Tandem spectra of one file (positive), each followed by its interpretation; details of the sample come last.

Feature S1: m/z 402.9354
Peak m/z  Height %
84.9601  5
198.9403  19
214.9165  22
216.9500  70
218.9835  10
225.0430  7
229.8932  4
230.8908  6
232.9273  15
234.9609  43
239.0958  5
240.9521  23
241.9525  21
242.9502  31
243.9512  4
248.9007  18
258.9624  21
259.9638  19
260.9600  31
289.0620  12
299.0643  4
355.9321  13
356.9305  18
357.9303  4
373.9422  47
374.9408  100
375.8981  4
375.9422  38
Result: Reads as inorganic or metal-containing ion. It comes off at 1.1 min.

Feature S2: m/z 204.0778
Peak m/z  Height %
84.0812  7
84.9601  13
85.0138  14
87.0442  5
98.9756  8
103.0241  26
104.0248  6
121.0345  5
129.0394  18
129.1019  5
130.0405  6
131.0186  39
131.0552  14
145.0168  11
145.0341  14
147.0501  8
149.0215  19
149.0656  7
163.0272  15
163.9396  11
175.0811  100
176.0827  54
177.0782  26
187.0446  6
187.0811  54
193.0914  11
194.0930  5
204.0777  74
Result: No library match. No confident formula. Neutral losses: CO to 176.0827. Fragments with one fitting formula: 87.0442 C4H7O2+, 84.0812 C5H10N+. It comes off at 1.1 min.

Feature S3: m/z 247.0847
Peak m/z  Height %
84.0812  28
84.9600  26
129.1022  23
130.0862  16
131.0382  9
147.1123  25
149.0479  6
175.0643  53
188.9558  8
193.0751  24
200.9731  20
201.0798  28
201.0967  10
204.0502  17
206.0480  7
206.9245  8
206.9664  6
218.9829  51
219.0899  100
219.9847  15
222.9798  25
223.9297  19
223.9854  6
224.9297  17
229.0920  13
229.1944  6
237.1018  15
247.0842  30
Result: Probably not a sample metabolite as such: calcium adduct ion, CaC9H19O5+. It comes off at 1.1 min.

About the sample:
Organisms in the study include: Bacteria, Fungi
Mass spectrometer: Q Exactive Plus
Study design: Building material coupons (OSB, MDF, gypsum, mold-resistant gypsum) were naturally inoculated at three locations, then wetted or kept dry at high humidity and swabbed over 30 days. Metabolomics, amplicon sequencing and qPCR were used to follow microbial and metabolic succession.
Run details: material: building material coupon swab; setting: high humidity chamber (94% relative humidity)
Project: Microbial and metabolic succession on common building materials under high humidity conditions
Tags: metabolomics, built environment
MassIVE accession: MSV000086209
